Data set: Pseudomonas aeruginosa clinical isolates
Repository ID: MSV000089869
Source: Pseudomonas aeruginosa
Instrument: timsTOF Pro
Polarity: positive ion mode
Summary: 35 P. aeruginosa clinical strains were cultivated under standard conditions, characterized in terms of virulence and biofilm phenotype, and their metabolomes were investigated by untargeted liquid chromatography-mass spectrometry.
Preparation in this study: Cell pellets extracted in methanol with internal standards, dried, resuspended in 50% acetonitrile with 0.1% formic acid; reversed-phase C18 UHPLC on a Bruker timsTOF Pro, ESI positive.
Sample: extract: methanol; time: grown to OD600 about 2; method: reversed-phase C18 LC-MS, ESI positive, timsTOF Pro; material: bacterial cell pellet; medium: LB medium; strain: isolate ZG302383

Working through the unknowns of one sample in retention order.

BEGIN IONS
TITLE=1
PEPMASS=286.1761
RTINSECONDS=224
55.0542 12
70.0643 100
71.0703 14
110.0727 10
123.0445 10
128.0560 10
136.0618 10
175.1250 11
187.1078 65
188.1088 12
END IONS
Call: Ion C13H24N3O4+, likely [M+H]+ of C13H23N3O4; structure open.
Peak formulas, by exact mass: 55.0542 = C4H7+; 70.0643 = C4H8N+; 123.0445 = C7H7O2+; 187.1078 = C8H15N2O3+

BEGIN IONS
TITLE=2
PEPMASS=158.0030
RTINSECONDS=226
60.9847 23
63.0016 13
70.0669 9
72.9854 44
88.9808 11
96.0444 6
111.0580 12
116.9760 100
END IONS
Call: Reads as inorganic or metal-containing ion.

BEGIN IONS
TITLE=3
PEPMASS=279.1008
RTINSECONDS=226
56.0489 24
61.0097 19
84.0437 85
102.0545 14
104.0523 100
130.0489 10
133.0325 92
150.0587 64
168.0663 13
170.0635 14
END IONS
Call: [M+H]+ of C10H18N2O5S, probably gamma-Glutamylmethionine, CSCCC(NC(=O)CCC(N)C(=O)O)C(=O)O. Likely class: Carboxylic acids and derivatives.
Peak formulas, by exact mass: 56.0489 = C3H6N+; 84.0437 = C4H6NO+; 102.0545 = C4H8NO2+ (*CCC(N)C(=O)O); 104.0523 = C4H10NS+; 133.0325 = C5H9O2S+ (*C(CCSC)C(=O)O); 150.0587 = C5H12NO2S+ (*NC(CCSC)C(=O)O); 168.0663 = C8H10NO3+; 170.0635 = C8H12NOS+
Ranked candidates for C10H18N2O5S [M+H]+: gamma-Glutamylmethionine, CSCCC(NC(=O)CCC(N)C(=O)O)C(=O)O 0.78; something else 0.22

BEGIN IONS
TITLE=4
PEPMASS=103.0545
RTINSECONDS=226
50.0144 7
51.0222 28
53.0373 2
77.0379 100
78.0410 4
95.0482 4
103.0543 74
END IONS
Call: Ion formula C8H7+; adduct and structure open. This scan alone may not settle the call.
Peak formulas, by exact mass: 51.0222 = C4H3+; 77.0379 = C6H5+; 103.0543 = precursor

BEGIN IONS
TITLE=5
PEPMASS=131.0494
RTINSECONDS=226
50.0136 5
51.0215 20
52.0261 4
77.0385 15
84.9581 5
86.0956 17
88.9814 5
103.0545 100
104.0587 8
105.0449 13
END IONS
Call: Neutral losses: CO to 103.0545. Fragments with one fitting formula: 103.0545 C8H7+, 77.0385 C6H5+.

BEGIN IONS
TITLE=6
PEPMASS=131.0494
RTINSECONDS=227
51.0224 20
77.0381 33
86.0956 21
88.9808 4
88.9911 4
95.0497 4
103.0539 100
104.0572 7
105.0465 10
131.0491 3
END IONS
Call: Neutral losses: CO to 103.0539. Fragments with one fitting formula: 103.0539 C8H7+, 77.0381 C6H5+, 51.0224 C4H3+.

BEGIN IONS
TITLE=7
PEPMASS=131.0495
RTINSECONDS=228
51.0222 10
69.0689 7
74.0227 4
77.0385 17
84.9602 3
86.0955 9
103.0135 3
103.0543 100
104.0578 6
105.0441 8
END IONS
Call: Ion formula C9H7O+; adduct and structure open. This scan alone may not settle the call.
Peak formulas, by exact mass: 51.0222 = C4H3+; 77.0385 = C6H5+; 103.0543 = C8H7+
Ranked candidates for C9H8O2 [M+H-H2O]+: Cinnamic acid, O=C(O)C=Cc1ccccc1 0.30; something else 0.70

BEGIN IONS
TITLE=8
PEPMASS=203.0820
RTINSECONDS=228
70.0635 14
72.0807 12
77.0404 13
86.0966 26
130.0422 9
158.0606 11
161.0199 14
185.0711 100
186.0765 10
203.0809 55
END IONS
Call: Tentatively Vasicinone, O=c1c2ccccc2nc2n1CCC2O (C11H10N2O2, [M+H]+).
Peak formulas, by exact mass: 158.0606 = C10H8NO+; 185.0711 = C11H9N2O+; 203.0809 = precursor
Ranked candidates for C11H10N2O2 [M+H]+: Vasicinone, O=c1c2ccccc2nc2n1CCC2O 0.58; something else 0.42

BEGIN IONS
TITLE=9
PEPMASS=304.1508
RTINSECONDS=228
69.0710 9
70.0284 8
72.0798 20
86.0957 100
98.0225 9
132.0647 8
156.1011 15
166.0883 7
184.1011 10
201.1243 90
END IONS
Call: Best ion formula, uncertain: C12H22N3O6+. This scan alone may not settle the call.
Peak formulas, by exact mass: 69.0710 = C5H9+; 70.0284 = C3H4NO+; 86.0957 = C5H12N+; 201.1243 = C9H17N2O3+
Ranked candidates for C12H21N3O6 [M+H]+: Gly-Leu-Asp, CC(C)CC(NC(=O)CN)C(=O)NC(CC(=O)O)C(=O)O 0.22; Asp-Leu-Gly, CC(C)CC(NC(=O)C(N)CC(=O)O)C(=O)NCC(=O)O 0.05; Asp-Ile-Gly, CCC(C)C(NC(=O)C(N)CC(=O)O)C(=O)NCC(=O)O 0.03; Gly-Ile-Asp, CCC(C)C(NC(=O)CN)C(=O)NC(CC(=O)O)C(=O)O 0.03; something else 0.67

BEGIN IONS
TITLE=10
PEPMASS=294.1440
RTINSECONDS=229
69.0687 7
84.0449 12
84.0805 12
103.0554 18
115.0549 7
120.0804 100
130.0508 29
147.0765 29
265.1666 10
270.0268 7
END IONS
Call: Ion C14H20N3O4+, likely [M+H]+ of C14H19N3O4; structure open. Likely class: Carboxylic acids and derivatives.
Peak formulas, by exact mass: 84.0449 = C4H6NO+; 84.0805 = C5H10N+; 115.0549 = C9H7+; 120.0804 = C8H10N+; 130.0508 = C5H8NO3+; 147.0765 = C5H11N2O3+
Ranked candidates for C14H19N3O4 [M+H]+: Phe-Gln, NC(=O)CCC(NC(=O)C(N)Cc1ccccc1)C(=O)O 0.18; Phenylalanyl-Gamma-glutamate, NC(CCC(=O)NC(=O)C(N)Cc1ccccc1)C(=O)O 0.04; something else 0.78

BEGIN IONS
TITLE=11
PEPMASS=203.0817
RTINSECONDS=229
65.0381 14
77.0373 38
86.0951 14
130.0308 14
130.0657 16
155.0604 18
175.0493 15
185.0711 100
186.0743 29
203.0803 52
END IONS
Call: Tentatively Vasicinone, O=c1c2ccccc2nc2n1CCC2O (C11H10N2O2, [M+H]+).
Peak formulas, by exact mass: 65.0381 = C5H5+; 130.0657 = C9H8N+; 155.0604 = C10H7N2+; 185.0711 = C11H9N2O+; 203.0803 = precursor
Ranked candidates for C11H10N2O2 [M+H]+: Vasicinone, O=c1c2ccccc2nc2n1CCC2O 0.58; something else 0.42

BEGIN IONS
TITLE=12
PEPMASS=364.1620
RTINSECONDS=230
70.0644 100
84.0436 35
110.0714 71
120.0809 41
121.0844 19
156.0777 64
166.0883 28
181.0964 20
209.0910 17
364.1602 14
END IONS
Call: Ion C16H22N5O5+, likely [M+H]+ of C16H21N5O5; structure open.
Peak formulas, by exact mass: 70.0644 = C4H8N+; 110.0714 = C5H8N3+; 120.0809 = C8H10N+; 156.0777 = C6H10N3O2+; 181.0964 = C7H11N5O+•; 209.0910 = C8H11N5O2+•; 364.1602 = precursor
Ranked candidates for C16H21N5O5 [M+H]+: O=C1CCC(C(=O)N2CCCC2C(=O)NC(Cc2cnc[nH]2)C(=O)O)N1 (in silico) 0.11; C=C(NC(C)=O)C(=O)N1CCCC1C(=O)NC(Cc1cnc[nH]1)C(=O)O (in silico) 0.03; something else 0.86

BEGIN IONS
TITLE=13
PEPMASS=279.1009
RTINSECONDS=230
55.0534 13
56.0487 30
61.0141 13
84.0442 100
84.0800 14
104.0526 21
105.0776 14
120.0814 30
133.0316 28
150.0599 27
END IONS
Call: Tentatively gamma-Glutamylmethionine, CSCCC(NC(=O)CCC(N)C(=O)O)C(=O)O (C10H18N2O5S, [M+H]+). Likely class: Carboxylic acids and derivatives.
Peak formulas, by exact mass: 55.0534 = C4H7+; 56.0487 = C3H6N+; 84.0442 = C4H6NO+; 84.0800 = C5H10N+; 104.0526 = C4H10NS+; 120.0814 = C8H10N+; 133.0316 = C5H9O2S+
Ranked candidates for C10H18N2O5S [M+H]+: gamma-Glutamylmethionine, CSCCC(NC(=O)CCC(N)C(=O)O)C(=O)O 0.52; something else 0.48

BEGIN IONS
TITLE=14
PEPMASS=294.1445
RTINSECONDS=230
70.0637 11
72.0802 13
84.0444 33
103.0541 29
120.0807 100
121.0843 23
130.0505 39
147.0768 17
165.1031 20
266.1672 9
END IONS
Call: [M+H]+ of C14H19N3O4; a weak lead is Phe-Gln, NC(=O)CCC(NC(=O)C(N)Cc1ccccc1)C(=O)O or something close to it. Likely class: Carboxylic acids and derivatives.
Peak formulas, by exact mass: 72.0802 = C4H10N+; 84.0444 = C4H6NO+; 103.0541 = C8H7+; 120.0807 = C8H10N+; 130.0505 = C5H8NO3+; 147.0768 = C5H11N2O3+; 165.1031 = C9H13N2O+
Ranked candidates for C14H19N3O4 [M+H]+: Phe-Gln, NC(=O)CCC(NC(=O)C(N)Cc1ccccc1)C(=O)O 0.52; NC(=O)C(Cc1ccccc1)NC(=O)CCC(N)C(=O)O 0.03; something else 0.45

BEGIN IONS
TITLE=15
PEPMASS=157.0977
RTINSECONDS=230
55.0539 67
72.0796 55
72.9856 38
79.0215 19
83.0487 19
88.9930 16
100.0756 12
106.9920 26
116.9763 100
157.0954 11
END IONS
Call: Best ion formula, uncertain: C7H13N2O2+. This scan alone may not settle the call. Some main peaks are unassigned, so the spectrum may be mixed.

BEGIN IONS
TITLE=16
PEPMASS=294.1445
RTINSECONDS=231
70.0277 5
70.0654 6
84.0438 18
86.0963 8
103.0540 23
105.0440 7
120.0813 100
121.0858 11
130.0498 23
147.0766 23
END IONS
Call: [M+H]+ of C14H19N3O4; a weak lead is Phe-Gln, NC(=O)CCC(NC(=O)C(N)Cc1ccccc1)C(=O)O or something close to it. Likely class: Carboxylic acids and derivatives.
Peak formulas, by exact mass: 70.0654 = C4H8N+; 84.0438 = C4H6NO+; 86.0963 = C5H12N+; 103.0540 = C8H7+; 105.0440 = C6H5N2+; 120.0813 = C8H10N+; 130.0498 = C5H8NO3+; 147.0766 = C5H11N2O3+
Ranked candidates for C14H19N3O4 [M+H]+: Phe-Gln, NC(=O)CCC(NC(=O)C(N)Cc1ccccc1)C(=O)O 0.69; something else 0.31

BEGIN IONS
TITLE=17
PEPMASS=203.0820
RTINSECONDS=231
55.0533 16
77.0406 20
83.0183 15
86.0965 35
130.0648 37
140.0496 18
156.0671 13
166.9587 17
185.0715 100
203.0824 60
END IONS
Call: Tentatively Vasicinone, O=c1c2ccccc2nc2n1CCC2O (C11H10N2O2, [M+H]+).
Peak formulas, by exact mass: 130.0648 = C9H8N+; 140.0496 = C10H6N+; 185.0715 = C11H9N2O+; 203.0824 = precursor
Ranked candidates for C11H10N2O2 [M+H]+: Vasicinone, O=c1c2ccccc2nc2n1CCC2O 0.58; something else 0.42

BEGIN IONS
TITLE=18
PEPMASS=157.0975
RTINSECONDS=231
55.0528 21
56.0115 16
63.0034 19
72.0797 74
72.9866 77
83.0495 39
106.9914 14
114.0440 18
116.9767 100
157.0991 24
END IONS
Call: Best ion formula, uncertain: C7H13N2O2+. This scan alone may not settle the call. Some main peaks are unassigned, so the spectrum may be mixed.

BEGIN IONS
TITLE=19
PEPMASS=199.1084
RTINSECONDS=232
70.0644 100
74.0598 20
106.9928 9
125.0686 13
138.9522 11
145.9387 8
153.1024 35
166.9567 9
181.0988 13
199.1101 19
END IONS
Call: Best ion formula, uncertain: C9H15N2O3+. Likely class: Carboxylic acids and derivatives.
Peak formulas, by exact mass: 70.0644 = C4H8N+; 74.0598 = C3H8NO+; 153.1024 = C8H13N2O+; 199.1101 = precursor
Ranked candidates: O=C1NC(CCO)C(=O)N2CCCC12 as [M+H]+ 0.07; H-thr-pro-oh, CC(O)C(N)C(=O)N1CCCC1C(=O)O as [M+H-H2O]+ 0.04; something else 0.89

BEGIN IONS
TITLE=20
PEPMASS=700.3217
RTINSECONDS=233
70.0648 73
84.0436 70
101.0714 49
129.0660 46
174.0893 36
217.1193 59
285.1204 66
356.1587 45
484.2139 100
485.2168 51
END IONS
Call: Fragments with one fitting formula: 129.0660 C5H9N2O2+, 101.0714 C4H9N2O+, 70.0648 C4H8N+. Tentative formulas, best first: C38H41F3N7O3+ 0.43.

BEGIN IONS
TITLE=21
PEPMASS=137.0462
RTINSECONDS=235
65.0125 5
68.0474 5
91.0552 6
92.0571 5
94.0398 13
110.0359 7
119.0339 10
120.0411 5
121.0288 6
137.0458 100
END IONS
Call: Ion C5H5N4O+, likely [M+H]+ of C5H4N4O; structure open.

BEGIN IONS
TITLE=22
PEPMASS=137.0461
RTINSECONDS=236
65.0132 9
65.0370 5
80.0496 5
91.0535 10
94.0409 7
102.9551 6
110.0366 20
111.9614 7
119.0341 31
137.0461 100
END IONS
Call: Ion C5H5N4O+, likely [M+H]+ of C5H4N4O; structure open.

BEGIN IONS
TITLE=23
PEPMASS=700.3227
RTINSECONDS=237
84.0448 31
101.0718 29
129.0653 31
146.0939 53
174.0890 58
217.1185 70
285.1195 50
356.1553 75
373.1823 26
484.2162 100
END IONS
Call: Fragments with one fitting formula: 101.0718 C4H9N2O+, 84.0448 C4H6NO+.

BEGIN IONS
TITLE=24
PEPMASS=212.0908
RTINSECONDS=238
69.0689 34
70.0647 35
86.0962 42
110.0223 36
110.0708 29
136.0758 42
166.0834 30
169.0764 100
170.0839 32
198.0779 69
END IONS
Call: Fragments with one fitting formula: 136.0758 C8H10NO+, 110.0708 C5H8N3+, 86.0962 C5H12N+, 70.0647 C4H8N+.

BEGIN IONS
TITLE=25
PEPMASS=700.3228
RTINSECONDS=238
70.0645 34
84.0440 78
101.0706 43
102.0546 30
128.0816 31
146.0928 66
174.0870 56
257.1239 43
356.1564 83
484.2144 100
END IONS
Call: Fragments with one fitting formula: 174.0870 C6H12N3O3+, 146.0928 C5H12N3O2+, 128.0816 C5H10N3O+, 102.0546 C4H8NO2+, 101.0706 C4H9N2O+, 84.0440 C4H6NO+, 70.0645 C4H8N+.

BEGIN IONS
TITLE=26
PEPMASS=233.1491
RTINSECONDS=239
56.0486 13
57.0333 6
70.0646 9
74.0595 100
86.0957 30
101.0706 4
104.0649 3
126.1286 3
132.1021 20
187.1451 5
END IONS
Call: Ion C10H21N2O4+, likely [M+H]+ of C10H20N2O4; structure open. Likely class: Carboxylic acids and derivatives.
Peak formulas, by exact mass: 56.0486 = C3H6N+; 57.0333 = C3H5O+; 70.0646 = C4H8N+; 74.0595 = C3H8NO+; 86.0957 = C5H12N+; 132.1021 = C6H14NO2+; 187.1451 = C9H19N2O2+
Ranked candidates for C10H20N2O4 [M+H]+: Threonylleucine, CC(C)CC(NC(=O)C(N)C(C)O)C(=O)O 0.30; Thr-Ile, CCC(C)C(NC(=O)C(N)C(C)O)C(=O)O 0.10; something else 0.60

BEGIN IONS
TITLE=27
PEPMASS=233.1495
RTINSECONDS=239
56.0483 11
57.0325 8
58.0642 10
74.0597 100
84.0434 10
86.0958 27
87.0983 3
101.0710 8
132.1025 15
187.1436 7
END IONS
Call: Ion C10H21N2O4+, likely [M+H]+ of C10H20N2O4; structure open. Likely class: Carboxylic acids and derivatives.
Peak formulas, by exact mass: 58.0642 = C3H8N+; 74.0597 = C3H8NO+; 86.0958 = C5H12N+; 101.0710 = C4H9N2O+; 132.1025 = C6H14NO2+; 187.1436 = C9H19N2O2+
Ranked candidates for C10H20N2O4 [M+H]+: Threonylleucine, CC(C)CC(NC(=O)C(N)C(C)O)C(=O)O 0.30; Thr-Ile, CCC(C)C(NC(=O)C(N)C(C)O)C(=O)O 0.10; something else 0.60

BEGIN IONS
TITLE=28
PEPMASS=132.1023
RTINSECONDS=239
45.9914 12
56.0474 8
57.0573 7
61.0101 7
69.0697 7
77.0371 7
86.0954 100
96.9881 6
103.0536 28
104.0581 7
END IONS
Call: Ion formula C6H14NO2+; adduct and structure open. This scan alone may not settle the call.

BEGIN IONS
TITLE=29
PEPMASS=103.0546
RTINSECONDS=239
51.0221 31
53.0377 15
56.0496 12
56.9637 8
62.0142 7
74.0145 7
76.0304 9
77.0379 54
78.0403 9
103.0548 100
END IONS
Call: Best ion formula, uncertain: C8H7+. This scan alone may not settle the call.
Peak formulas, by exact mass: 51.0221 = C4H3+; 53.0377 = C4H5+; 76.0304 = C6H4+•; 77.0379 = C6H5+; 103.0548 = precursor

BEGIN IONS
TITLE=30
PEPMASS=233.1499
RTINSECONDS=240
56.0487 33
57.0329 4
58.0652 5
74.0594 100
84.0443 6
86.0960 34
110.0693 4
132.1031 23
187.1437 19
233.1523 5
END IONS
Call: Ion C10H21N2O4+, likely [M+H]+ of C10H20N2O4; structure open. Likely class: Carboxylic acids and derivatives.
Peak formulas, by exact mass: 56.0487 = C3H6N+; 57.0329 = C3H5O+; 58.0652 = C3H8N+; 74.0594 = C3H8NO+; 84.0443 = C4H6NO+; 86.0960 = C5H12N+; 132.1031 = C6H14NO2+; 187.1437 = C9H19N2O2+; 233.1523 = precursor
Ranked candidates for C10H20N2O4 [M+H]+: Threonylleucine, CC(C)CC(NC(=O)C(N)C(C)O)C(=O)O 0.30; Thr-Ile, CCC(C)C(NC(=O)C(N)C(C)O)C(=O)O 0.10; something else 0.60

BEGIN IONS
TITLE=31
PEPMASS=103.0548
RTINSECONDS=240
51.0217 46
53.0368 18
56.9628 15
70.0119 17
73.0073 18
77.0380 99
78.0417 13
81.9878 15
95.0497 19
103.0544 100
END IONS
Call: Fragments with one fitting formula: 77.0380 C6H5+.

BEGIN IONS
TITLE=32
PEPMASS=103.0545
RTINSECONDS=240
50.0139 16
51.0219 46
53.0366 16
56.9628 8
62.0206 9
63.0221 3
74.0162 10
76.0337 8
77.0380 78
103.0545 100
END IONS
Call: Best ion formula, uncertain: C8H7+. This scan alone may not settle the call.
Peak formulas, by exact mass: 77.0380 = C6H5+; 103.0545 = precursor

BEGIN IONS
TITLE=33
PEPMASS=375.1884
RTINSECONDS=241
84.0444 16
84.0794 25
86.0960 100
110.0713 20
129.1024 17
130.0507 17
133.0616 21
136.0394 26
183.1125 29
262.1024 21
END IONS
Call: Ion C15H27N4O7+, likely [M+H]+ of C15H26N4O7; structure open. Likely class: Polypeptides.
Peak formulas, by exact mass: 84.0444 = C4H6NO+; 86.0960 = C5H12N+; 110.0713 = C5H8N3+; 129.1024 = C6H13N2O+; 130.0507 = C5H8NO3+; 133.0616 = C4H9N2O3+; 136.0394 = C7H6NO2+; 183.1125 = C9H15N2O2+
Ranked candidates for C15H26N4O7 [M+H]+: Leu-Asn-Glu, CC(C)CC(N)C(=O)NC(CC(N)=O)C(=O)NC(CCC(=O)O)C(=O)O 0.27; Ile-Asn-Glu, CCC(C)C(N)C(=O)NC(CC(N)=O)C(=O)NC(CCC(=O)O)C(=O)O 0.06; something else 0.67

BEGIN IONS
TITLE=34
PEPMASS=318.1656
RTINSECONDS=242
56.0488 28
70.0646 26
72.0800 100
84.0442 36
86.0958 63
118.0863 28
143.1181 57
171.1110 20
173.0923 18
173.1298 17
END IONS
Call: Ion C13H24N3O6+, likely [M+H]+ of C13H23N3O6; structure open.
Peak formulas, by exact mass: 56.0488 = C3H6N+; 70.0646 = C4H8N+; 72.0800 = C4H10N+; 84.0442 = C4H6NO+; 86.0958 = C5H12N+; 118.0863 = C5H12NO2+; 143.1181 = C7H15N2O+; 173.0923 = C7H13N2O3+
Ranked candidates for C13H23N3O6 [M+H]+: Ala-Val-Glu, CC(N)C(=O)NC(C(=O)NC(CCC(=O)O)C(=O)O)C(C)C 0.08; Gly-Leu-Glu, CC(C)CC(NC(=O)CN)C(=O)NC(CCC(=O)O)C(=O)O 0.07; Leu-Gly-Glu, CC(C)CC(N)C(=O)NCC(=O)NC(CCC(=O)O)C(=O)O 0.06; Ala-Glu-Val, CC(N)C(=O)NC(CCC(=O)O)C(=O)NC(C(=O)O)C(C)C 0.06; Gly-Ile-Glu, CCC(C)C(NC(=O)CN)C(=O)NC(CCC(=O)O)C(=O)O 0.05; something else 0.68
